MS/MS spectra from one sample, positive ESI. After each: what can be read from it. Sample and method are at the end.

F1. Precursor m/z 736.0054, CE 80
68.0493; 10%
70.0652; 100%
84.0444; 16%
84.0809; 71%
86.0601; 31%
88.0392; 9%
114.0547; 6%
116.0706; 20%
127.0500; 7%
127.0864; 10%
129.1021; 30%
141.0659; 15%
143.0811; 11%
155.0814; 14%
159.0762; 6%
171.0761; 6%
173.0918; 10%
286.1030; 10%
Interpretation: Fragments with one fitting formula: 159.0762 C6H11N2O3+, 155.0814 C7H11N2O2+, 141.0659 C6H9N2O2+, 129.1021 C6H13N2O+, 127.0864 C6H11N2O+, 127.0500 C5H7N2O2+, 116.0706 C5H10NO2+, 114.0547 C5H8NO2+, 88.0392 C3H6NO2+, 86.0601 C4H8NO+, 84.0809 C5H10N+, 84.0444 C4H6NO+, 70.0652 C4H8N+, 68.0493 C4H6N+. Commonly read as 84.0809 (lysine or pipecolate immonium), 84.0444 (glutamate or glutamine fragment), 70.0652 (proline immonium), though other structures fit.

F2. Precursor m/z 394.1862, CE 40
81.0334; 8% C5H5O+
107.0490; 10% C7H7O+
121.8942; 5%
134.0965; 8% C9H12N+
145.0646; 6% C10H9O+
162.9915; 6%
178.0626; 6%
187.1115; 21% C13H15O+
202.7735; 5%
208.0422; 8%
213.0056; 6%
218.0811; 56% C12H12NO3+
218.1177; 28% C13H16NO2+
218.1541; 100% C14H20NO+
237.0066; 8%
241.9967; 5%
311.0015; 6%
338.2355; 5%
Interpretation: C20H28NO7+; most likely C20H27NO7 as [M+H]+. No structure assigned. Confidence 0.79.

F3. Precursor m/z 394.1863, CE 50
81.0336; 11% C5H5O+
107.0494; 27% C7H7O+
133.0651; 8% C9H9O+
134.0966; 100% C9H12N+
145.0650; 16% C10H9O+
159.0808; 7% C11H11O+
162.1122; 7% C7H16NO3+
166.0323; 10%
178.2254; 25%
187.1116; 25% C13H15O+
218.0819; 28% C12H12NO3+
218.1175; 16% C13H16NO2+
218.1541; 38% C14H20NO+
263.1382; 6%
313.1945; 7%
322.2521; 7%
323.2617; 14%
349.7963; 7%
Interpretation: Best ion formula, uncertain: C20H28NO7+. Confidence 0.77.

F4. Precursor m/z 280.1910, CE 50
58.0653; 100% C3H8N+
105.0338; 4% C7H5O+
190.9345; 5%
214.9548; 14%
Interpretation: Tentatively Axomadol, COc1cccc(C2(O)CC(O)CCC2CN(C)C)c1 or a related isomer (C16H25NO3, [M+H]+). Confidence 0.67.
Ranked candidates for C16H25NO3 [M+H]+: Axomadol, COc1cccc(C2(O)CC(O)CCC2CN(C)C)c1, p=0.37 | other, p=0.63

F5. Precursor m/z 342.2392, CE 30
60.0809; 2% C3H10N+
70.0653; 7% C4H8N+
85.0286; 4% C4H5O2+
110.0713; 2% C5H8N3+
124.0759; 6% C7H10NO+
142.0865; 14% C7H12NO2+
152.0707; 2% C8H10NO2+
166.0864; 3% C9H12NO2+
167.0683; 4% C7H9N3O2+•
168.0896; 4% C8H12N2O2+•
181.0861; 2% C10H13O3+
209.1651; 4% C12H21N2O+
211.1443; 1% C11H19N2O2+
229.1549; 14% C11H21N2O3+
237.1600; 12% C13H21N2O2+
255.1705; 5% C13H23N2O3+ (C4H9NO lost)
283.1655; 27% C14H23N2O4+ (C3H9N lost)
342.2390; 100% precursor
Interpretation: C17H32N3O4+; most likely C17H31N3O4 as [M+H]+. No structure assigned. Confidence 0.81.

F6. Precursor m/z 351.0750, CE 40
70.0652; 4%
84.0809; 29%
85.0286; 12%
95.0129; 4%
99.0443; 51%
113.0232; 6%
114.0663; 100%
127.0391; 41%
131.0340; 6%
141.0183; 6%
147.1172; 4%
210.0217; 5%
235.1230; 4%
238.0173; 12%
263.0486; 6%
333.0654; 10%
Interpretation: Losses from the precursor: H2O to 333.0654. Fragments with one fitting formula: 141.0183 C6H5O4+, 131.0340 C5H7O4+, 127.0391 C6H7O3+, 114.0663 C4H8N3O+, 113.0232 C5H5O3+, 99.0443 C5H7O2+, 85.0286 C4H5O2+, 84.0809 C5H10N+. Commonly read as 84.0809 (lysine or pipecolate immonium), though other structures fit.

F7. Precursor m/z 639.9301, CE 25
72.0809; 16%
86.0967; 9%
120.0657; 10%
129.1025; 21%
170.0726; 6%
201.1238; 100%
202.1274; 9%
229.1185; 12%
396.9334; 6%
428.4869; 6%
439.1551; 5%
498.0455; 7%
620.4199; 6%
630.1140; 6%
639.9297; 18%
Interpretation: Fragments with one fitting formula: 129.1025 C6H13N2O+, 120.0657 C4H10NO3+, 86.0967 C5H12N+, 72.0809 C4H10N+.

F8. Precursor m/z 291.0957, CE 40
82.0655; 23% C5H8N+
84.9600; 24%
93.0700; 16% C7H9+
105.0338; 54% C7H5O+
106.0372; 38%
123.0534; 29% C4H8N2NaO+
123.0670; 31%
147.0443; 30% C9H7O2+
150.0914; 18% C9H12NO+
151.0948; 14%
168.1024; 77% C9H14NO2+
169.1057; 100%
174.9001; 15%
178.2270; 14%
192.9110; 36%
230.1168; 50%
261.0989; 35%
275.1141; 20%
Interpretation: Best ion formula, uncertain: C12H16N2NaO5+. This scan alone may not settle the call. Confidence 0.80.

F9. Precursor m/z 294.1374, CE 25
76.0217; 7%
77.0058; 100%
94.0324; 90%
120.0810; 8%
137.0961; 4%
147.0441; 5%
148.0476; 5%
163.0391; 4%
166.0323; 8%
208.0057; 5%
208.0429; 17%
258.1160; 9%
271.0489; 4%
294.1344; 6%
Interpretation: Formula candidates: C12H24NO5S+ 0.91. Top candidate: [M+H]+ of C12H23NO5S. Under C12H24NO5S+: peaks explained: 258.1160 C12H20NO3S+, 147.0441 C9H7O2+, 137.0961 C9H13O+, 120.0810 C8H10N+, 94.0324 C2H8NOS+, 77.0058 C2H5OS+, 76.0217 C2H6NS+.

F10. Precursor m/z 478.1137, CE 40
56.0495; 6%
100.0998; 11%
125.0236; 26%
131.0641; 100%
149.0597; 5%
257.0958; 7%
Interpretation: Fragments with one fitting formula: 125.0236 C6H5O3+, 56.0495 C3H6N+.

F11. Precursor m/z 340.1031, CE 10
164.0708; 61% C9H10NO2+
340.1030; 100% precursor
Interpretation: Best ion formula, uncertain: C15H18NO8+. Confidence 0.70.

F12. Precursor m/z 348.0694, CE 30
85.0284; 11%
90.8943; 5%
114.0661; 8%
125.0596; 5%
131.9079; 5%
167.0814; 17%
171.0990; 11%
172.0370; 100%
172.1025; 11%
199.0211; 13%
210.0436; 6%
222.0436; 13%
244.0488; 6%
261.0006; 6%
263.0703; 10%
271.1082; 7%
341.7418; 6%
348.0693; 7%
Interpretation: Losses from the precursor: C6H8O6 to 172.0370. Fragments with one fitting formula: 167.0814 C8H11N2O2+, 125.0596 C7H9O2+, 114.0661 C4H8N3O+, 85.0284 C4H5O2+.

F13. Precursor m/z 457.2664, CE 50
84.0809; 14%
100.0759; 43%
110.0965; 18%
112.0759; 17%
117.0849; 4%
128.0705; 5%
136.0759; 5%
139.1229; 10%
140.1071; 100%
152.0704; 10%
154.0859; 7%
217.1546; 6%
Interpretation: Fragments with one fitting formula: 152.0704 C8H10NO2+, 140.1071 C8H14NO+, 139.1229 C8H15N2+, 136.0759 C8H10NO+, 128.0705 C6H10NO2+, 112.0759 C6H10NO+, 110.0965 C7H12N+, 100.0759 C5H10NO+, 84.0809 C5H10N+. Formula candidates: C21H37N4O7+ 0.26.

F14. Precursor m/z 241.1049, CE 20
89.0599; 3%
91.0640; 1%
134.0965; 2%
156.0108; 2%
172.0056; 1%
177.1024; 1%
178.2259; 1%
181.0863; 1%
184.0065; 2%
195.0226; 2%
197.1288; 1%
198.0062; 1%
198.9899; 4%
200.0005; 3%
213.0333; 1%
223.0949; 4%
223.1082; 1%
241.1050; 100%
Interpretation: Losses from the precursor: H2O to 223.0949. Fragments with one fitting formula: 134.0965 C9H12N+, 89.0599 C4H9O2+. Commonly read as 89.0599 (polyethylene glycol unit), though other structures fit.

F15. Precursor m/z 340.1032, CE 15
164.0708; 100% C9H10NO2+
340.1029; 36% precursor
Interpretation: Best ion formula, uncertain: C15H18NO8+. Confidence 0.70.

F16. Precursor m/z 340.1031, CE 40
164.0708; 100% C9H10NO2+
Interpretation: Best ion formula, uncertain: C15H18NO8+. Confidence 0.70.

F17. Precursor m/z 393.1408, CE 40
69.0335; 6% C4H5O+
81.0334; 5% C5H5O+
85.0283; 8% C4H5O2+
99.0441; 4% C5H7O2+
119.0015; 6%
145.0172; 5%
163.0276; 19% C8H5NO3+•
181.0714; 5%
188.0816; 9% C10H10N3O+
189.0434; 20%
207.0541; 26%
217.0965; 7%
232.0713; 7% C11H10N3O3+
259.0826; 100%
393.1420; 6% precursor
Interpretation: C17H21N4O7+; most likely C17H20N4O7 as [M+H]+. No structure assigned. Likely class: Pteridines and derivatives. This scan alone may not settle the call. Confidence 0.74.

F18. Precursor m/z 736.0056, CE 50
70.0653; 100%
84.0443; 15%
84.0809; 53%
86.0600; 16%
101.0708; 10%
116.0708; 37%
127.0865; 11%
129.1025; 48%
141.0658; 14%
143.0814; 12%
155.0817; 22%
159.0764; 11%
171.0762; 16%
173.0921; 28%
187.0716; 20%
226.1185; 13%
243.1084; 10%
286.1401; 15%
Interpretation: Fragments with one fitting formula: 173.0921 C7H13N2O3+, 171.0762 C7H11N2O3+, 159.0764 C6H11N2O3+, 155.0817 C7H11N2O2+, 143.0814 C6H11N2O2+, 141.0658 C6H9N2O2+, 129.1025 C6H13N2O+, 127.0865 C6H11N2O+, 116.0708 C5H10NO2+, 101.0708 C4H9N2O+, 86.0600 C4H8NO+, 84.0809 C5H10N+, 84.0443 C4H6NO+, 70.0653 C4H8N+. Commonly read as 84.0809 (lysine or pipecolate immonium), 70.0653 (proline immonium), though other structures fit.

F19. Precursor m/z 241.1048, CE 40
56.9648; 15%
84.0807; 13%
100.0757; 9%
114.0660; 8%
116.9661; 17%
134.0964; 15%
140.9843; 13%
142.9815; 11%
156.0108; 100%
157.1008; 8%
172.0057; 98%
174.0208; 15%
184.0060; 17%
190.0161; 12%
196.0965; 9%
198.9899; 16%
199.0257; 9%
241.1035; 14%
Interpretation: Fragments with one fitting formula: 134.0964 C9H12N+, 114.0660 C4H8N3O+, 100.0757 C5H10NO+, 84.0807 C5H10N+.

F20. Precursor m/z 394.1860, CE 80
56.9648; 18%
57.0698; 5% C4H9+
68.0494; 8% C4H6N+
70.0651; 10% C4H8N+
81.0334; 9% C5H5O+
85.0283; 6% C4H5O2+
91.0542; 6% C7H7+
94.0651; 7% C6H8N+
95.0491; 8% C6H7O+
106.0652; 28% C7H8N+
107.0493; 26% C7H7O+
116.0016; 10%
117.0699; 7% C9H9+
119.0729; 6%
134.0121; 11%
134.0964; 100% C9H12N+
145.0647; 10% C10H9O+
175.0617; 6%
Interpretation: Best ion formula, uncertain: C20H28NO7+. This scan alone may not settle the call. Confidence 0.76.

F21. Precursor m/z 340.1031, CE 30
164.0708; 100% C9H10NO2+
Interpretation: Best ion formula, uncertain: C15H18NO8+. Confidence 0.70.

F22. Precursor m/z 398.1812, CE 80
56.9650; 17%
58.0651; 6% C3H8N+
79.0543; 7% C6H7+
81.0698; 12% C6H9+
85.0284; 11% C4H5O2+
91.0541; 6% C7H7+
95.0128; 10% C5H3O2+
95.0491; 5% C6H7O+
107.0493; 100% C7H7O+
372.7090; 4%
Interpretation: Best ion formula, uncertain: C19H28NO8+. Confidence 0.55.

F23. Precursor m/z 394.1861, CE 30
81.0336; 6% C5H5O+
187.1120; 6% C13H15O+
208.0428; 4%
218.0810; 25% C12H12NO3+
218.1175; 18% C13H16NO2+
218.1540; 100% C14H20NO+
241.9956; 4%
260.0064; 6%
311.0019; 5%
332.0236; 8%
394.1856; 12% precursor
Interpretation: C20H28NO7+; most likely C20H27NO7 as [M+H]+. No structure assigned. Confidence 0.81.

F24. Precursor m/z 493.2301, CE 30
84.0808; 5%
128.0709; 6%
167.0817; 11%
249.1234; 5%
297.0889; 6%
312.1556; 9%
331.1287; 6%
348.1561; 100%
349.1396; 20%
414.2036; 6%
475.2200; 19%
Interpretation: Losses from the precursor: H2O to 475.2200. Formula candidates: C23H33N4O8+ 0.82. Top candidate: [M+H]+ of C23H32N4O8. Under C23H33N4O8+: fragments: 475.2200 C23H31N4O7+, 414.2036 C22H28N3O5+, 349.1396 C17H21N2O6+, 348.1561 C17H22N3O5+, 331.1287 C17H19N2O5+, 312.1556 C14H22N3O5+, 249.1234 C13H17N2O3+, 167.0817 C8H11N2O2+, 128.0709 C6H10NO2+, 84.0808 C5H10N+.

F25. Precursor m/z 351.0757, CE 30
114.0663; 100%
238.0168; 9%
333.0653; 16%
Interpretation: Losses from the precursor: H2O to 333.0653. Fragments with one fitting formula: 114.0663 C4H8N3O+.

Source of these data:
Study organism: Homo sapiens
Data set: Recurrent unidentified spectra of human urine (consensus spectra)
